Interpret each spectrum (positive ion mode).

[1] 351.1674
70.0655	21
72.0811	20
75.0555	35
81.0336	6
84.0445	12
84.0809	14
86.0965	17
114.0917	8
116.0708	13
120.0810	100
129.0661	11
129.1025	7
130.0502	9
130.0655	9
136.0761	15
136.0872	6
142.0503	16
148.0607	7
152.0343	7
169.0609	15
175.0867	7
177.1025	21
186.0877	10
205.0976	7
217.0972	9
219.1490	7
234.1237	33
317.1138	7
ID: [M+H]+ of C16H22N4O5; a weak lead is Asn-Phe-Ala, CC(NC(=O)C(Cc1ccccc1)NC(=O)C(N)CC(N)=O)C(=O)O or something close to it. RT 1.0 min.
Assigned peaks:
m/z 70.0655 C4H8N+
m/z 72.0811 C4H10N+
m/z 75.0555 C2H7N2O+
m/z 81.0336 C5H5O+
m/z 84.0445 C4H6NO+
m/z 84.0809 C5H10N+
m/z 86.0965 C5H12N+
m/z 114.0917 C6H12NO+
m/z 116.0708 C5H10NO2+
m/z 120.0810 C8H10N+
m/z 129.0661 C5H9N2O2+
m/z 129.1025 C6H13N2O+
m/z 130.0502 C5H8NO3+
m/z 130.0655 C9H8N+
m/z 136.0761 C8H10NO+
m/z 136.0872 C7H10N3+
m/z 142.0503 C6H8NO3+
m/z 148.0607 C5H10NO4+
m/z 152.0343 C7H6NO3+ (loss of C9H17N3O2)
m/z 169.0609 C7H9N2O3+ (loss of C9H14N2O2)
m/z 175.0867 C10H11N2O+ (loss of C6H12N2O4)
m/z 177.1025 C10H13N2O+ (loss of C6H10N2O4)
m/z 186.0877 C7H12N3O3+ (loss of C9H11NO2)
m/z 205.0976 C11H13N2O2+ (loss of C5H10N2O3)
m/z 217.0972 C12H13N2O2+ (loss of C4H10N2O3)
m/z 219.1490 C13H19N2O+ (loss of C3H4N2O4)
m/z 234.1237 C12H16N3O2+ (loss of C4H7NO3)
Chance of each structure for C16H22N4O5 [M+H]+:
Asn-Phe-Ala, CC(NC(=O)C(Cc1ccccc1)NC(=O)C(N)CC(N)=O)C(=O)O: 12%
something else: 88%

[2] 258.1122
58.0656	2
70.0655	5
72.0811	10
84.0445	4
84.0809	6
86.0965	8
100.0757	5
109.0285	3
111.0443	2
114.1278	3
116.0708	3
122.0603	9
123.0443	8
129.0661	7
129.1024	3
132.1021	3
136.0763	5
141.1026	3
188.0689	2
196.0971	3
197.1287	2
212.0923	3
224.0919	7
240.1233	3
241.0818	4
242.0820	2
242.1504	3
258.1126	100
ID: Ion formula probably C15H16NO3+. RT 1.0 min.
Assigned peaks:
m/z 58.0656 C3H8N+
m/z 70.0655 C4H8N+ (loss of C11H8O3)
m/z 72.0811 C4H10N+ (loss of C11H6O3)
m/z 84.0445 C4H6NO+ (loss of C11H10O2)
m/z 84.0809 C5H10N+ (loss of C10H6O3)
m/z 100.0757 C5H10NO+ (loss of C10H6O2)
m/z 109.0285 C6H5O2+ (loss of C9H11NO)
m/z 111.0443 C6H7O2+ (loss of C9H9NO)
m/z 116.0708 C5H10NO2+ (loss of C10H6O)
m/z 122.0603 C7H8NO+ (loss of C8H8O2)
m/z 123.0443 C7H7O2+ (loss of C8H9NO)
m/z 136.0763 C8H10NO+ (loss of C7H6O2)
m/z 242.0820 C14H12NO3+ (loss of CH4)
m/z 258.1126 C15H16NO3+ precursor

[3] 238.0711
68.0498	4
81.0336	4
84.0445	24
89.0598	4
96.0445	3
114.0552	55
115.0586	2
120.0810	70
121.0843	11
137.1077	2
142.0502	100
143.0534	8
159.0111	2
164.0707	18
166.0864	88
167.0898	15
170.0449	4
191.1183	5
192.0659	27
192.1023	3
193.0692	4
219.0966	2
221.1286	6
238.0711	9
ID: [M+H]+ of C11H11NO5; best candidate, uncertain: O=C(CN1C(=O)CCC1C(=O)O)c1ccco1. Likely class: Carboxylic acids and derivatives. RT 1.0 min.
Assigned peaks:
m/z 68.0498 C4H6N+ (loss of C7H6O5)
m/z 84.0445 C4H6NO+ (loss of C7H6O4)
m/z 114.0552 C5H8NO2+ (loss of C6H4O3)
m/z 120.0810 C8H10N+ (loss of C3H2O5)
m/z 142.0502 C6H8NO3+ (loss of C5H4O2)
m/z 164.0707 C9H10NO2+ (loss of C2H2O3)
m/z 166.0864 C9H12NO2+ (loss of C2O3)
m/z 170.0449 C7H8NO4+ (loss of C4H4O)
m/z 192.0659 C10H10NO3+ (loss of CH2O2)
m/z 238.0711 C11H12NO5+ precursor
Chance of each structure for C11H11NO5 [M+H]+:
O=C(CN1C(=O)CCC1C(=O)O)c1ccco1: 68%
something else: 32%

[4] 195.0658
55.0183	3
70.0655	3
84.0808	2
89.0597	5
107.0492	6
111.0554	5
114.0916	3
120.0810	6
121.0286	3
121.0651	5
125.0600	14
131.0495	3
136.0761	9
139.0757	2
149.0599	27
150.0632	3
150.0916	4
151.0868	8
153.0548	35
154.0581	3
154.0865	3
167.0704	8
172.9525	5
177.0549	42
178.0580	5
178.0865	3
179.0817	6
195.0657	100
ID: Mass differences fit H2O to 177.0549, CO to 167.0704, C2H2O to 153.0548, CH2O2 to 149.0599. Candidate ion formulas, none certain: C10H11O4+, score 0.89. Top candidate: [M+H]+ of C10H10O4. Assuming C10H11O4+: assigned ions: 177.0549 C10H9O3+, 167.0704 C9H11O3+, 153.0548 C8H9O3+, 149.0599 C9H9O2+, 139.0757 C8H11O2+, 131.0495 C9H7O+, 125.0600 C7H9O2+, 121.0651 C8H9O+, 121.0286 C7H5O2+, 107.0492 C7H7O+, 55.0183 C3H3O+. RT 1.0 min.

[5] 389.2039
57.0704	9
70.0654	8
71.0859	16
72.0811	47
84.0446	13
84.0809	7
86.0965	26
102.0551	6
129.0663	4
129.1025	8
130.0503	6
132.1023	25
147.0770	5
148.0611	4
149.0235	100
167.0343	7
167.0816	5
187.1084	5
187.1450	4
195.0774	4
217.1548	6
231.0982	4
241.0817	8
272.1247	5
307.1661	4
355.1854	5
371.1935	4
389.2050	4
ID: Likely formula C16H28N4O7 ([M+H]+, ion C16H29N4O7+). RT 1.0 min.
Assigned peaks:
m/z 57.0704 C4H9+
m/z 70.0654 C4H8N+
m/z 71.0859 C5H11+
m/z 72.0811 C4H10N+
m/z 84.0446 C4H6NO+
m/z 84.0809 C5H10N+
m/z 86.0965 C5H12N+
m/z 102.0551 C4H8NO2+
m/z 129.0663 C5H9N2O2+
m/z 129.1025 C6H13N2O+
m/z 130.0503 C5H8NO3+
m/z 132.1023 C6H14NO2+
m/z 147.0770 C5H11N2O3+
m/z 148.0611 C5H10NO4+
m/z 149.0235 C8H5O3+
m/z 167.0343 C8H7O4+
m/z 167.0816 C8H11N2O2+
m/z 187.1084 C8H15N2O3+
m/z 195.0774 C9H11N2O3+ (loss of C7H18N2O4)
m/z 217.1548 C10H21N2O3+ (loss of C6H8N2O4)
m/z 241.0817 C10H13N2O5+ (loss of C6H16N2O2)
m/z 272.1247 C11H18N3O5+ (loss of C5H11NO2)
m/z 389.2050 C16H29N4O7+ precursor

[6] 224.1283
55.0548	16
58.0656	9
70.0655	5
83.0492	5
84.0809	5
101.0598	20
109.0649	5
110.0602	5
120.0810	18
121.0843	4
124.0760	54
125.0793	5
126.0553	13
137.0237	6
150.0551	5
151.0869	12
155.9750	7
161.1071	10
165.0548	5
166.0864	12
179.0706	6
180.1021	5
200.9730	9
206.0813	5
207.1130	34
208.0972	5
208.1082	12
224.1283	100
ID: Ion formula probably C12H18NO3+. This scan alone may not settle the call. RT 1.1 min.
Assigned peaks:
m/z 55.0548 C4H7+ (loss of C8H11NO3)
m/z 58.0656 C3H8N+ (loss of C9H10O3)
m/z 70.0655 C4H8N+ (loss of C8H10O3)
m/z 83.0492 C5H7O+ (loss of C7H11NO2)
m/z 84.0809 C5H10N+ (loss of C7H8O3)
m/z 101.0598 C5H9O2+ (loss of C7H9NO)
m/z 109.0649 C7H9O+ (loss of C5H9NO2)
m/z 110.0602 C6H8NO+ (loss of C6H10O2)
m/z 120.0810 C8H10N+ (loss of C4H8O3)
m/z 124.0760 C7H10NO+ (loss of C5H8O2)
m/z 126.0553 C6H8NO2+ (loss of C6H10O)
m/z 137.0237 C7H5O3+ (loss of C5H13N)
m/z 150.0551 C8H8NO2+ (loss of C4H10O)
m/z 165.0548 C9H9O3+ (loss of C3H9N)
m/z 166.0864 C9H12NO2+ (loss of C3H6O)
m/z 179.0706 C10H11O3+ (loss of C2H7N)
m/z 180.1021 C10H14NO2+ (loss of C2H4O)
m/z 208.0972 C11H14NO3+ (loss of CH4)
m/z 224.1283 C12H18NO3+ precursor

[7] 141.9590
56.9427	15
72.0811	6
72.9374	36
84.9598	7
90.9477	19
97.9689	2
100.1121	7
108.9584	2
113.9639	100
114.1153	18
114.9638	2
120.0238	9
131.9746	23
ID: Reads as inorganic or metal-containing ion. RT 1.1 min.

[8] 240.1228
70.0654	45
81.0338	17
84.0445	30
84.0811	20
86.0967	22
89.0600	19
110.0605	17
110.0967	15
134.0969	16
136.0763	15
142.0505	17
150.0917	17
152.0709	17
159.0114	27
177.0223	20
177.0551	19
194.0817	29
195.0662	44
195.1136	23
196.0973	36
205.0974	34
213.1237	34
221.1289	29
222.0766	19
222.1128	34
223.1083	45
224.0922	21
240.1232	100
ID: Ion formula probably C12H18NO4+. RT 1.1 min.
Assigned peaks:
m/z 70.0654 C4H8N+ (loss of C8H10O4)
m/z 81.0338 C5H5O+ (loss of C7H13NO3)
m/z 84.0445 C4H6NO+ (loss of C8H12O3)
m/z 84.0811 C5H10N+ (loss of C7H8O4)
m/z 86.0967 C5H12N+ (loss of C7H6O4)
m/z 89.0600 C4H9O2+ (loss of C8H9NO2)
m/z 110.0605 C6H8NO+ (loss of C6H10O3)
m/z 110.0967 C7H12N+ (loss of C5H6O4)
m/z 134.0969 C9H12N+ (loss of C3H6O4)
m/z 136.0763 C8H10NO+ (loss of C4H8O3)
m/z 142.0505 C6H8NO3+ (loss of C6H10O)
m/z 150.0917 C9H12NO+ (loss of C3H6O3)
m/z 152.0709 C8H10NO2+ (loss of C4H8O2)
m/z 177.0551 C10H9O3+ (loss of C2H9NO)
m/z 194.0817 C10H12NO3+ (loss of C2H6O)
m/z 195.0662 C10H11O4+ (loss of C2H7N)
m/z 196.0973 C10H14NO3+ (loss of C2H4O)
m/z 222.1128 C12H16NO3+ (loss of H2O)
m/z 224.0922 C11H14NO4+ (loss of CH4)
m/z 240.1232 C12H18NO4+ precursor

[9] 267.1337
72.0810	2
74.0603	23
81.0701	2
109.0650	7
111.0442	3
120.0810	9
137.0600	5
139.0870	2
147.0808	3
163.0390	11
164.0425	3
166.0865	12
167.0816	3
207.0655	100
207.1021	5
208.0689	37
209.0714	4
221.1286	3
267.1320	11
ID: [M+H]+ of C13H18N2O4; a weak lead is H-Thr-Phe-OH, CC(O)C(N)C(=O)NC(Cc1ccccc1)C(=O)O or something close to it. Likely class: Carboxylic acids and derivatives. RT 1.1 min.
Assigned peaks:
m/z 74.0603 C3H8NO+ (loss of C10H11NO3)
m/z 109.0650 C7H9O+ (loss of C6H10N2O3)
m/z 120.0810 C8H10N+ (loss of C5H9NO4)
m/z 137.0600 C8H9O2+ (loss of C5H10N2O2)
m/z 163.0390 C9H7O3+ (loss of C4H12N2O)
m/z 166.0865 C9H12NO2+ (loss of C4H7NO2)
m/z 207.0655 C11H11O4+ (loss of C2H8N2)
m/z 207.1021 C12H15O3+ (loss of CH4N2O)
m/z 267.1320 C13H19N2O4+ precursor
Chance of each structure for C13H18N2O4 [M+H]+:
H-Thr-Phe-OH, CC(O)C(N)C(=O)NC(Cc1ccccc1)C(=O)O: 53%
something else: 47%

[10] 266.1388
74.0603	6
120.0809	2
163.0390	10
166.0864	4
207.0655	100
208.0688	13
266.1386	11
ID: Likely formula C14H20NO4 ([M]+, ion C14H20NO4+). RT 1.1 min.
Assigned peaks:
m/z 74.0603 C3H8NO+ (loss of C11H12O3)
m/z 163.0390 C9H7O3+ (loss of C5H13NO)
m/z 207.0655 C11H11O4+ (loss of C3H9N)
m/z 266.1386 C14H20NO4+ precursor
Chance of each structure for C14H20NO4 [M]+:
Caffeoylcholine, C[N+](C)(C)CCOC(=O)C=Cc1ccc(O)c(O)c1: 32%
something else: 68%

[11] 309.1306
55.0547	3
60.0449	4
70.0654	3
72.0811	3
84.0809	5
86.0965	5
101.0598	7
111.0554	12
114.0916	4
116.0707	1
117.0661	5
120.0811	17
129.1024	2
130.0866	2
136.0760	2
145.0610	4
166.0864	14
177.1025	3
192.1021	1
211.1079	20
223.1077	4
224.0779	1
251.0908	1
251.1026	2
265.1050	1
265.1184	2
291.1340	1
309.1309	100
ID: Candidate ion formulas, none certain: C12H17N6O4+, score 0.62. Top candidate: [M+H]+ of C12H16N6O4. Assuming C12H17N6O4+: fragment formulas: 265.1050 C10H13N6O3+, 224.0779 C8H10N5O3+, 211.1079 C10H15N2O3+, 177.1025 C10H13N2O+, 166.0864 C9H12NO2+, 145.0610 C5H9N2O3+, 136.0760 C8H10NO+, 130.0866 C6H12NO2+, 129.1024 C6H13N2O+, 120.0811 C8H10N+, 117.0661 C4H9N2O2+, 116.0707 C5H10NO2+, 114.0916 C6H12NO+, 111.0554 C5H7N2O+, 101.0598 C5H9O2+, 86.0965 C5H12N+, 84.0809 C5H10N+, 72.0811 C4H10N+, 70.0654 C4H8N+, 60.0449 C2H6NO+, 55.0547 C4H7+. RT 1.1 min.

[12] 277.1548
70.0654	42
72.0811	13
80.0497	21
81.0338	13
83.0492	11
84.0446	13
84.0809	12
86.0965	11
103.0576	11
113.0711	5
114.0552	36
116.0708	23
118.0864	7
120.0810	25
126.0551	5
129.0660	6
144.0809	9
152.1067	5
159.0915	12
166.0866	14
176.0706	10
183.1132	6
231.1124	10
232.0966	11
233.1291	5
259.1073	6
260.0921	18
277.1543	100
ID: Ion formula probably C15H21N2O3+. This scan alone may not settle the call. RT 1.1 min.
Assigned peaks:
m/z 70.0654 C4H8N+
m/z 72.0811 C4H10N+
m/z 80.0497 C5H6N+ (loss of C10H15NO3)
m/z 81.0338 C5H5O+ (loss of C10H16N2O2)
m/z 83.0492 C5H7O+ (loss of C10H14N2O2)
m/z 84.0446 C4H6NO+ (loss of C11H15NO2)
m/z 84.0809 C5H10N+ (loss of C10H11NO3)
m/z 86.0965 C5H12N+ (loss of C10H9NO3)
m/z 113.0711 C5H9N2O+ (loss of C10H12O2)
m/z 114.0552 C5H8NO2+ (loss of C10H13NO)
m/z 116.0708 C5H10NO2+ (loss of C10H11NO)
m/z 118.0864 C5H12NO2+ (loss of C10H9NO)
m/z 120.0810 C8H10N+ (loss of C7H11NO3)
m/z 126.0551 C6H8NO2+ (loss of C9H13NO)
m/z 129.0660 C5H9N2O2+ (loss of C10H12O)
m/z 144.0809 C10H10N+ (loss of C5H11NO3)
m/z 152.1067 C9H14NO+ (loss of C6H7NO2)
m/z 159.0915 C10H11N2+ (loss of C5H10O3)
m/z 166.0866 C9H12NO2+ (loss of C6H9NO)
m/z 176.0706 C10H10NO2+ (loss of C5H11NO)
m/z 183.1132 C9H15N2O2+ (loss of C6H6O)
m/z 231.1124 C13H15N2O2+ (loss of C2H6O)
m/z 232.0966 C13H14NO3+ (loss of C2H7N)
m/z 233.1291 C13H17N2O2+ (loss of C2H4O)
m/z 277.1543 C15H21N2O3+ precursor

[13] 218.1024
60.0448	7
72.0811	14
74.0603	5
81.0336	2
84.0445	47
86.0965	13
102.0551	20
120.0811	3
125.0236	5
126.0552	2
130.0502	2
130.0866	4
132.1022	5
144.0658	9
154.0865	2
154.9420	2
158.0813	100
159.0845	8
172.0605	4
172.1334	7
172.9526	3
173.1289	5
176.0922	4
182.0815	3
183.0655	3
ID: [M+H]+ of C9H15NO5; best candidate, uncertain: 4-acetamido-5-ethoxy-5-oxopentanoic acid, CCOC(=O)C(CCC(=O)O)NC(C)=O. Likely class: Carboxylic acids and derivatives. RT 1.1 min.
Assigned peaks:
m/z 60.0448 C2H6NO+ (loss of C7H10O4)
m/z 72.0811 C4H10N+ (loss of C5H6O5)
m/z 74.0603 C3H8NO+ (loss of C6H8O4)
m/z 84.0445 C4H6NO+ (loss of C5H10O4)
m/z 86.0965 C5H12N+ (loss of C4H4O5)
m/z 102.0551 C4H8NO2+ (loss of C5H8O3)
m/z 125.0236 C6H5O3+ (loss of C3H11NO2)
m/z 130.0866 C6H12NO2+ (loss of C3H4O3)
m/z 132.1022 C6H14NO2+ (loss of C3H2O3)
m/z 144.0658 C6H10NO3+ (loss of C3H6O2)
m/z 158.0813 C7H12NO3+ (loss of C2H4O2)
m/z 172.0605 C7H10NO4+ (loss of C2H6O)
m/z 176.0922 C7H14NO4+ (loss of C2H2O)
Chance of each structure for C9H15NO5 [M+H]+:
4-acetamido-5-ethoxy-5-oxopentanoic acid, CCOC(=O)C(CCC(=O)O)NC(C)=O: 61%
2-(butanoylamino)pentanedioic acid, CCCC(=O)NC(CCC(=O)O)C(=O)O: 4%
2-acetamido-5-ethoxy-5-oxopentanoic acid, CCOC(=O)CCC(NC(C)=O)C(=O)O: 4%
something else: 31%

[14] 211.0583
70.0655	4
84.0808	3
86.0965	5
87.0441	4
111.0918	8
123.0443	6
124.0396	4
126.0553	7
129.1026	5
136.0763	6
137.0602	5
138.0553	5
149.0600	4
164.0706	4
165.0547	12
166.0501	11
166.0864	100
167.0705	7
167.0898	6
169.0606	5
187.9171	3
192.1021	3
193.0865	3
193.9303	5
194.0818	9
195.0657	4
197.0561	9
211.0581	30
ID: Low-mass fragments fit 138.0553 C7H8NO2+, 123.0443 C7H7O2+. RT 1.1 min.

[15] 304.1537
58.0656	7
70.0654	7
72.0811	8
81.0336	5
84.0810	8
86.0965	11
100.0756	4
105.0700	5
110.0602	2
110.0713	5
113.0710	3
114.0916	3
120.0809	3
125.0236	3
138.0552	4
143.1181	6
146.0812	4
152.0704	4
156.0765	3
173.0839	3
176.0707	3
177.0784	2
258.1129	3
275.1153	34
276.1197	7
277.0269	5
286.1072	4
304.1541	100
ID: Ion formula probably C17H22NO4+. This scan alone may not settle the call. RT 1.1 min.
Assigned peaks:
m/z 58.0656 C3H8N+
m/z 70.0654 C4H8N+
m/z 72.0811 C4H10N+
m/z 81.0336 C5H5O+
m/z 84.0810 C5H10N+
m/z 86.0965 C5H12N+
m/z 100.0756 C5H10NO+
m/z 105.0700 C8H9+ (loss of C9H13NO4)
m/z 110.0602 C6H8NO+ (loss of C11H14O3)
m/z 114.0916 C6H12NO+ (loss of C11H10O3)
m/z 120.0809 C8H10N+ (loss of C9H12O4)
m/z 125.0236 C6H5O3+ (loss of C11H17NO)
m/z 138.0552 C7H8NO2+ (loss of C10H14O2)
m/z 146.0812 C6H12NO3+ (loss of C11H10O)
m/z 152.0704 C8H10NO2+ (loss of C9H12O2)
m/z 176.0707 C10H10NO2+ (loss of C7H12O2)
m/z 258.1129 C15H16NO3+ (loss of C2H6O)
m/z 275.1153 C15H17NO4+•
m/z 304.1541 C17H22NO4+ precursor

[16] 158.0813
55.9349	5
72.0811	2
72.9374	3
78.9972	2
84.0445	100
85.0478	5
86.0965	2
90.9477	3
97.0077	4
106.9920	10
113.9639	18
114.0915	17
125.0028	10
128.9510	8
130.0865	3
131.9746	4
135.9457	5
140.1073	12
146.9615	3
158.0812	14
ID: Ion formula probably C7H12NO3+. May be an in-source fragment. RT 1.1 min.
Assigned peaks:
m/z 84.0445 C4H6NO+ (loss of C3H6O2)
m/z 114.0915 C6H12NO+ (loss of CO2)
m/z 158.0812 C7H12NO3+ precursor

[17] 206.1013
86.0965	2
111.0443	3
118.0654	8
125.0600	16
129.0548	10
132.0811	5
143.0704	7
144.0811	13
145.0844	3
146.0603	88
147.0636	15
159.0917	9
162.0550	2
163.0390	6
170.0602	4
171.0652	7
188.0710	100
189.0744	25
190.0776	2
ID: Likely formula C8H12O5 ([M+NH4]+, ion C8H16NO5+). Some main peaks are unassigned, so the spectrum may be mixed. RT 1.1 min.

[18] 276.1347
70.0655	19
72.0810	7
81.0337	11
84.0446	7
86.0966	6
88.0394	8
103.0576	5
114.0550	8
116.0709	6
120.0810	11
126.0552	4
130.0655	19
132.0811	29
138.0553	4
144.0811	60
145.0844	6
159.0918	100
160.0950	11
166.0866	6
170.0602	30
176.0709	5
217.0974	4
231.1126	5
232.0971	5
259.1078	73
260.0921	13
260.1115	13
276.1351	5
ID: [M+H]+ of C14H17N3O3; probably tryptophylalanine, CC(NC(=O)C(N)Cc1c[nH]c2ccccc12)C(=O)O or a near isomer. Likely class: Carboxylic acids and derivatives. RT 1.1 min.
Assigned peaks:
m/z 70.0655 C4H8N+
m/z 72.0810 C4H10N+
m/z 81.0337 C5H5O+ (loss of C9H13N3O2)
m/z 84.0446 C4H6NO+ (loss of C10H12N2O2)
m/z 86.0966 C5H12N+ (loss of C9H6N2O3)
m/z 88.0394 C3H6NO2+ (loss of C11H12N2O)
m/z 114.0550 C5H8NO2+ (loss of C9H10N2O)
m/z 116.0709 C5H10NO2+ (loss of C9H8N2O)
m/z 120.0810 C8H10N+ (loss of C6H8N2O3)
m/z 130.0655 C9H8N+ (loss of C5H10N2O3)
m/z 132.0811 C9H10N+ (loss of C5H8N2O3)
m/z 144.0811 C10H10N+ (loss of C4H8N2O3)
m/z 159.0918 C10H11N2+ (loss of C4H7NO3)
m/z 166.0866 C9H12NO2+ (loss of C5H6N2O)
m/z 170.0602 C11H8NO+ (loss of C3H10N2O2)
m/z 176.0709 C10H10NO2+ (loss of C4H8N2O)
m/z 231.1126 C13H15N2O2+ (loss of CH3NO)
m/z 232.0971 C13H14NO3+ (loss of CH4N2)
m/z 259.1078 C14H15N2O3+ (loss of NH3)
m/z 276.1351 C14H18N3O3+ precursor
Chance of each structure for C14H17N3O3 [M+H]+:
tryptophylalanine, CC(NC(=O)C(N)Cc1c[nH]c2ccccc12)C(=O)O: 73%
something else: 27%

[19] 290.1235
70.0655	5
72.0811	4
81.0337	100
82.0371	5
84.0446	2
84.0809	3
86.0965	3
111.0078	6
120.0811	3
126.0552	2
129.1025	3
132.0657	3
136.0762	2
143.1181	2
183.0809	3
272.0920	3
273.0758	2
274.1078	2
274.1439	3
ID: Ion formula probably C12H20NO7+. RT 1.1 min.
Assigned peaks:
m/z 70.0655 C4H8N+
m/z 72.0811 C4H10N+
m/z 81.0337 C5H5O+
m/z 111.0078 C5H3O3+ (loss of C7H17NO4)
